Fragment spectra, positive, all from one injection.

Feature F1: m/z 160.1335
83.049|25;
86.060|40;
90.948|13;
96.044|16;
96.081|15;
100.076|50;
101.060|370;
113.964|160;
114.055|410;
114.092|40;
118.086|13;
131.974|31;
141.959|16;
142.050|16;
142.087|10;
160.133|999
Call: The ion is C8H18NO2+. RT 31 s.

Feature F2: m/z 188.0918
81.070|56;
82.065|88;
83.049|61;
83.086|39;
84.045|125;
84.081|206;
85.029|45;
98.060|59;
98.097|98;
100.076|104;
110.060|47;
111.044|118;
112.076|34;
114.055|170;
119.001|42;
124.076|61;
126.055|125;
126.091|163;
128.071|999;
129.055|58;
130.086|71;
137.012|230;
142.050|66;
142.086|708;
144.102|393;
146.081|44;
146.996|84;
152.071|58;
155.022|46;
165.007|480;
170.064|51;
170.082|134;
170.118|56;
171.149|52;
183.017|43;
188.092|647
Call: Ion C8H14NO4+, likely [M+H]+ of C8H13NO4; structure open. RT 31 s.
Peak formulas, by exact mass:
- 188.092 precursor
- 170.082 C8H12NO3+
- 152.071 C8H10NO2+
- 146.081 C6H12NO3+
- 144.102 C7H14NO2+
- 142.086 C7H12NO2+
- 142.050 C6H8NO3+
- 130.086 C6H12NO2+
- 129.055 C6H9O3+
- 128.071 C6H10NO2+
- 126.091 C7H12NO+
- 126.055 C6H8NO2+
- 124.076 C7H10NO+
- 114.055 C5H8NO2+
- 111.044 C6H7O2+
- 110.060 C6H8NO+
- 100.076 C5H10NO+
- 98.097 C6H12N+
- 98.060 C5H8NO+
- 85.029 C4H5O2+
- 84.081 C5H10N+
- 84.045 C4H6NO+
- 83.049 C5H7O+
- 82.065 C5H8N+
- 81.070 C6H9+

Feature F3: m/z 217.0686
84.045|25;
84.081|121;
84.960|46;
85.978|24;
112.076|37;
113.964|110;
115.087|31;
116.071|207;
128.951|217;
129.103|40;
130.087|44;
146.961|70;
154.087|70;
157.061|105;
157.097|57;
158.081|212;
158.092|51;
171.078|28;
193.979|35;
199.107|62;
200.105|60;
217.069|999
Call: Fragments with one fitting formula: 157.061 C6H9N2O3+, 112.076 C6H10NO+, 84.045 C4H6NO+. RT 31 s.

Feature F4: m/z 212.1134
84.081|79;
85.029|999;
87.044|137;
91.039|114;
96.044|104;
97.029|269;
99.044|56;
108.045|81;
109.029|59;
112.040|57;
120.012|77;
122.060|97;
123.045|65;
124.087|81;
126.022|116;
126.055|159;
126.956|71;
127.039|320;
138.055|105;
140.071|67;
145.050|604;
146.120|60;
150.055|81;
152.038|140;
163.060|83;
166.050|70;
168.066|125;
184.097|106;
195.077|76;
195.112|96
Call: Tentatively Methyl beta-galactoside, COC1OC(CO)C(O)C(O)C1O or a related isomer (C7H14O6, [M+NH4]+). Class: Organooxygen compounds. RT 32 s.
Candidates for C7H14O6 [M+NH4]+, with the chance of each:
- Methyl beta-galactoside, COC1OC(CO)C(O)C(O)C1O, p=0.67
- other, p=0.33
Peak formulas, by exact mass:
- 163.060 C6H11O5+
- 145.050 C6H9O4+
- 127.039 C6H7O3+
- 123.045 C7H7O2+
- 109.029 C6H5O2+
- 99.044 C5H7O2+
- 97.029 C5H5O2+
- 91.039 C3H7O3+
- 87.044 C4H7O2+
- 85.029 C4H5O2+

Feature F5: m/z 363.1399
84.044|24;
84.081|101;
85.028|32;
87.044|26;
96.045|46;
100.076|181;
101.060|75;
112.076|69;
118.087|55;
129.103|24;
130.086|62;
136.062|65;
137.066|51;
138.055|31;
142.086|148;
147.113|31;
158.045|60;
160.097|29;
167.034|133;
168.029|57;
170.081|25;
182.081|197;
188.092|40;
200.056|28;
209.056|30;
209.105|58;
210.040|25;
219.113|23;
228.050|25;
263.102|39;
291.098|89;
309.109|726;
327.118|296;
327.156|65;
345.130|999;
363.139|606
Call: Ion C14H23N2O9+, likely [M+H]+ of C14H22N2O9; structure open. RT 35 s.
Peak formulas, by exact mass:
- 363.139 precursor
- 345.130 C14H21N2O8+
- 327.118 C14H19N2O7+
- 309.109 C14H17N2O6+
- 291.098 C14H15N2O5+
- 188.092 C8H14NO4+
- 182.081 C9H12NO3+
- 168.029 C7H6NO4+
- 167.034 C8H7O4+
- 158.045 C6H8NO4+
- 142.086 C7H12NO2+
- 130.086 C6H12NO2+
- 118.087 C5H12NO2+
- 112.076 C6H10NO+
- 101.060 C5H9O2+
- 100.076 C5H10NO+
- 96.045 C5H6NO+
- 84.081 C5H10N+

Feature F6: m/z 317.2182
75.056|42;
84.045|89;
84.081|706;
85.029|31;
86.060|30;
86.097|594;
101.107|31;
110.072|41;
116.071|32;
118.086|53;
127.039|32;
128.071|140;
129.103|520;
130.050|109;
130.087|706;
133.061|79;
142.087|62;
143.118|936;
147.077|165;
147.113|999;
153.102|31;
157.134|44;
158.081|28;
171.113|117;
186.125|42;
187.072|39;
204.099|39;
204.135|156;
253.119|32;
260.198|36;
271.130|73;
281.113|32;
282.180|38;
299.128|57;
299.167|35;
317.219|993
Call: Tentatively isoleucylglycyllysine, CCC(C)C(N)C(=O)NCC(=O)NC(CCCCN)C(=O)O or a related isomer (C14H28N4O4, [M+H]+). Class: Polypeptides. RT 35 s.
Candidates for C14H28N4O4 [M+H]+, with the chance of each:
- leucylglycyllysine, CC(C)CC(N)C(=O)NCC(=O)NC(CCCCN)C(=O)O, p=0.09
- isoleucylglycyllysine, CCC(C)C(N)C(=O)NCC(=O)NC(CCCCN)C(=O)O, p=0.07
- glycylisoleucyllysine, CCC(C)C(NC(=O)CN)C(=O)NC(CCCCN)C(=O)O, p=0.04
- other, p=0.80
Peak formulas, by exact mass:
- 317.219 precursor
- 204.135 C8H18N3O3+
- 186.125 C8H16N3O2+
- 171.113 C8H15N2O2+
- 157.134 C8H17N2O+
- 147.113 C6H15N2O2+
- 147.077 C5H11N2O3+
- 143.118 C7H15N2O+
- 142.087 C7H12NO2+
- 133.061 C4H9N2O3+
- 130.087 C6H12NO2+
- 130.050 C5H8NO3+
- 129.103 C6H13N2O+
- 128.071 C6H10NO2+
- 118.086 C5H12NO2+
- 110.072 C5H8N3+
- 86.097 C5H12N+
- 84.081 C5H10N+
- 84.045 C4H6NO+
- 75.056 C2H7N2O+

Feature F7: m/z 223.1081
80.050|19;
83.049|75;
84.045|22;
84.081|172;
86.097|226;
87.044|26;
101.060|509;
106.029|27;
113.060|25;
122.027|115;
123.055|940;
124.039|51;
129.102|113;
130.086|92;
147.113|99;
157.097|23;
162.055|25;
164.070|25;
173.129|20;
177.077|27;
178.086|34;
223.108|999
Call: Tentatively 5-(3-carbamoylpyridin-1-ium-1-yl)pentanoic acid, NC(=O)c1ccc[n+](CCCCC(=O)O)c1 (C11H15N2O3, [M]+). RT 35 s.
Candidates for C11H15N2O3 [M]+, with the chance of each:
- 5-(3-carbamoylpyridin-1-ium-1-yl)pentanoic acid, NC(=O)c1ccc[n+](CCCCC(=O)O)c1, p=0.51
- 1-[5-(hydroxymethyl)oxolan-2-yl]pyridin-1-ium-3-carboxamide, NC(=O)c1ccc[n+](C2CCC(CO)O2)c1, p=0.04
- other, p=0.45
Peak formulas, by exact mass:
- 223.108 precursor
- 130.086 C6H12NO2+
- 124.039 C6H6NO2+
- 123.055 C6H7N2O+
- 101.060 C5H9O2+
- 86.097 C5H12N+
- 84.081 C5H10N+
- 83.049 C5H7O+

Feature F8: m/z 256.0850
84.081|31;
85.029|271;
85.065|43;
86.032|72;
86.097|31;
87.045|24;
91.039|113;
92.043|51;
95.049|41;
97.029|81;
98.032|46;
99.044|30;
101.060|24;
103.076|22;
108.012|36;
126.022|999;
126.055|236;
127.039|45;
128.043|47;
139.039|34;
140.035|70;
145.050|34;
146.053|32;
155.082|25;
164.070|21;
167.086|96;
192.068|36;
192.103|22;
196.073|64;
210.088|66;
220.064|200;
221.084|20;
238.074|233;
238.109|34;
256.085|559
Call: Tentatively CC(C)(CO)C(O)C(=O)NCCS(=O)(=O)O (C8H17NO6S, [M+H]+). Class: Fatty Acyls. A better scan would help confirm this. RT 39 s.
Candidates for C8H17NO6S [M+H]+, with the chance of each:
- CC(C)(CO)C(O)C(=O)NCCS(=O)(=O)O, p=0.61
- other, p=0.39
Peak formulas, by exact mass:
- 256.085 precursor
- 220.064 C8H14NO4S+
- 140.035 C6H6NO3+
- 127.039 C6H7O3+
- 126.055 C6H8NO2+
- 126.022 C2H8NO3S+
- 97.029 C5H5O2+
- 95.049 C6H7O+
- 91.039 C3H7O3+
- 85.065 C5H9O+
- 85.029 C4H5O2+

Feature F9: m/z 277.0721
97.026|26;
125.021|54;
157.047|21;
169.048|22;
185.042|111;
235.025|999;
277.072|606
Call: Tentative composition C9H18NaO6S+. Class: Organooxygen compounds. RT 40 s.
Peak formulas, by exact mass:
- 277.072 precursor
- 235.025 C6H12NaO6S+
- 185.042 C6H10NaO5+
- 125.021 C4H6NaO3+

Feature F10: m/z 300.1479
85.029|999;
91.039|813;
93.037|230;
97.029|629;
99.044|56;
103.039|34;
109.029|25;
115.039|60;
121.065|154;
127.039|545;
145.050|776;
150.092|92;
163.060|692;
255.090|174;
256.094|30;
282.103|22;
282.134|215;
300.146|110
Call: Tentative composition C11H26NO6S+. RT 40 s.
Peak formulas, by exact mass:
- 300.146 precursor
- 255.090 C9H19O6S+
- 163.060 C6H11O5+
- 150.092 C9H12NO+
- 145.050 C6H9O4+
- 127.039 C6H7O3+
- 121.065 C8H9O+
- 115.039 C5H7O3+
- 99.044 C5H7O2+
- 97.029 C5H5O2+
- 93.037 C3H9OS+
- 91.039 C3H7O3+
- 85.029 C4H5O2+

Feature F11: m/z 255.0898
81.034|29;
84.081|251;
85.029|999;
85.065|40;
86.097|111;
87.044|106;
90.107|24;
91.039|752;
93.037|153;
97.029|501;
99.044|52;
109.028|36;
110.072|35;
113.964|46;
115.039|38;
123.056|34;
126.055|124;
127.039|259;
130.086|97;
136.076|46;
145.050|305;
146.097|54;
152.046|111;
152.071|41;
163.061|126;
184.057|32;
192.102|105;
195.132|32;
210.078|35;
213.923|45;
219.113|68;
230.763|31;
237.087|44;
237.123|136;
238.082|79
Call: Losses from the precursor: C6H10O5 to 93.037. Fragments with one fitting formula: 163.061 C6H11O5+, 152.046 C6H6N3O2+, 146.097 C10H12N+, 126.055 C6H8NO2+, 99.044 C5H7O2+, 97.029 C5H5O2+, 91.039 C3H7O3+, 87.044 C4H7O2+, 86.097 C5H12N+, 85.029 C4H5O2+, 84.081 C5H10N+. Commonly read as 84.081 (lysine or pipecolate immonium), though other structures fit. RT 41 s.

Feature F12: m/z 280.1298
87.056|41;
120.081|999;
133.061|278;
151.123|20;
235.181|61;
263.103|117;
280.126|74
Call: [M+H]+ of C13H17N3O4; probably Phe-Asn, NC(=O)CC(NC(=O)C(N)Cc1ccccc1)C(=O)O or a near isomer. Class: Carboxylic acids and derivatives. RT 44 s.
Candidates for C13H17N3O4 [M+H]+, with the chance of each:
- Phe-Asn, NC(=O)CC(NC(=O)C(N)Cc1ccccc1)C(=O)O, p=0.71
- other, p=0.29
Peak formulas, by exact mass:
- 263.103 C13H15N2O4+
- 133.061 C4H9N2O3+
- 120.081 C8H10N+
- 87.056 C3H7N2O+

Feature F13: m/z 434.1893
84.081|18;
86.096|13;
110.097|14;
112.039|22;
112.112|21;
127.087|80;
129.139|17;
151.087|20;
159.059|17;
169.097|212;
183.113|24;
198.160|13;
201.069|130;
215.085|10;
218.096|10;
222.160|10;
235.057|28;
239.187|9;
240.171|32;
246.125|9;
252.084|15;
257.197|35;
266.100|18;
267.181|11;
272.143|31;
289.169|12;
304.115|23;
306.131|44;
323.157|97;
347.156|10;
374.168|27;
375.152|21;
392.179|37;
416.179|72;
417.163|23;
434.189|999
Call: Ion C17H32N5O4S2+, likely [M+H]+ of C17H31N5O4S2; structure open. Class: Carboxylic acids and derivatives. RT 45 s.
Peak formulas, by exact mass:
- 434.189 precursor
- 417.163 C17H29N4O4S2+
- 416.179 C17H30N5O3S2+
- 392.179 C15H30N5O3S2+
- 375.152 C15H27N4O3S2+
- 374.168 C15H28N5O2S2+
- 323.157 C12H27N4O2S2+
- 306.131 C12H24N3O2S2+
- 304.115 C12H22N3O2S2+
- 289.169 C12H25N4O2S+
- 272.143 C12H22N3O2S+
- 267.181 C13H23N4O2+
- 266.100 C9H20N3O2S2+
- 257.197 C12H25N4O2+
- 240.171 C12H22N3O2+
- 239.187 C12H23N4O+
- 222.160 C12H20N3O+
- 198.160 C10H20N3O+
- 183.113 C9H15N2O2+
- 169.097 C8H13N2O2+
- 159.059 C6H11N2OS+
- 151.087 C8H11N2O+
- 129.139 C7H17N2+
- 127.087 C6H11N2O+
- 112.112 C7H14N+
- 112.039 C5H6NO2+
- 110.097 C7H12N+
- 86.096 C5H12N+
- 84.081 C5H10N+

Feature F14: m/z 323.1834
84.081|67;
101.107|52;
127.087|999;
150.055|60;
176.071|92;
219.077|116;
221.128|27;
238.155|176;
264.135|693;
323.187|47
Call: Tentative composition C14H23N6O3+. RT 45 s.
Peak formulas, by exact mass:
- 264.135 C13H18N3O3+
- 238.155 C12H20N3O2+
- 219.077 C11H11N2O3+
- 176.071 C10H10NO2+
- 150.055 C8H8NO2+
- 127.087 C6H11N2O+
- 101.107 C5H13N2+
- 84.081 C5H10N+

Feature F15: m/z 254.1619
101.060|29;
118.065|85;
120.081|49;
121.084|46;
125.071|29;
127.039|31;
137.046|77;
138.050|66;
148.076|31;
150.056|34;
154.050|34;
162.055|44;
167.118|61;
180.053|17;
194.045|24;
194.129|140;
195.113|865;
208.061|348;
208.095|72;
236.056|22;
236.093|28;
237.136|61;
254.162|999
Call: Ion C11H20N5O2+, likely [M+H]+ of C11H19N5O2; structure open. RT 45 s.
Candidates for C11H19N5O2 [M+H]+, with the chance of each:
- Verpacamide A, NC(N)=NCCCC1NC(=O)C2CCCN2C1=O, p=0.42
- other, p=0.58
Peak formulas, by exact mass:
- 254.162 precursor
- 237.136 C11H17N4O2+
- 195.113 C10H15N2O2+
- 194.129 C10H16N3O+
- 167.118 C9H15N2O+
- 137.046 C5H5N4O+
- 120.081 C8H10N+
- 118.065 C8H8N+

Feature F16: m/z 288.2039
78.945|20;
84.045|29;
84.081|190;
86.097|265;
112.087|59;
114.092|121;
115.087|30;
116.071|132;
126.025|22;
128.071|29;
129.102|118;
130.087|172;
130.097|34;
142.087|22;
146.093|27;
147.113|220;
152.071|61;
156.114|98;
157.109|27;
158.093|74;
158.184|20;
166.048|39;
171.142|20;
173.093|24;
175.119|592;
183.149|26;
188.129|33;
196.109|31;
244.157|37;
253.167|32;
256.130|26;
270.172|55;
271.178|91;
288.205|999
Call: [M+H]+ of C12H25N5O3; probably isoleucylarginine, CCC(C)C(N)C(=O)NC(CCCN=C(N)N)C(=O)O or a near isomer. Class: Carboxylic acids and derivatives. RT 45 s.
Candidates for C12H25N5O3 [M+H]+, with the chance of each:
- LR dipeptide, CC(C)CC(N)C(=O)NC(CCCN=C(N)N)C(=O)O, p=0.24
- isoleucylarginine, CCC(C)C(N)C(=O)NC(CCCN=C(N)N)C(=O)O, p=0.13
- other, p=0.63
Peak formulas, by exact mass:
- 288.205 precursor
- 253.167 C12H21N4O2+
- 196.109 C9H14N3O2+
- 188.129 C9H18NO3+
- 183.149 C10H19N2O+
- 175.119 C6H15N4O2+
- 173.093 C7H13N2O3+
- 158.093 C6H12N3O2+
- 157.109 C6H13N4O+
- 156.114 C7H14N3O+
- 152.071 C8H10NO2+
- 147.113 C6H15N2O2+
- 146.093 C5H12N3O2+
- 130.097 C5H12N3O+
- 130.087 C6H12NO2+
- 129.102 C6H13N2O+
- 128.071 C6H10NO2+
- 116.071 C5H10NO2+
- 115.087 C5H11N2O+
- 114.092 C6H12NO+
- 112.087 C5H10N3+
- 86.097 C5H12N+
- 84.081 C5H10N+
- 84.045 C4H6NO+

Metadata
Organism: Mus musculus
Mass spectrometer: Q Exactive
Preparation in this study: Fecal extracts analysed by untargeted LC-MS/MS on a Q Exactive.
Study design: Fecal metabolomics of mice on normal chow or high-fat diet, given a bile salt hydrolase (BSH) treatment, an inactive BSH control, or a vehicle. The design tests how BSH activity and diet change the fecal metabolome.
Sample: material: feces; medium: normal chow diet; treatment: vehicle
Project: BSH diet mouse fecal QE
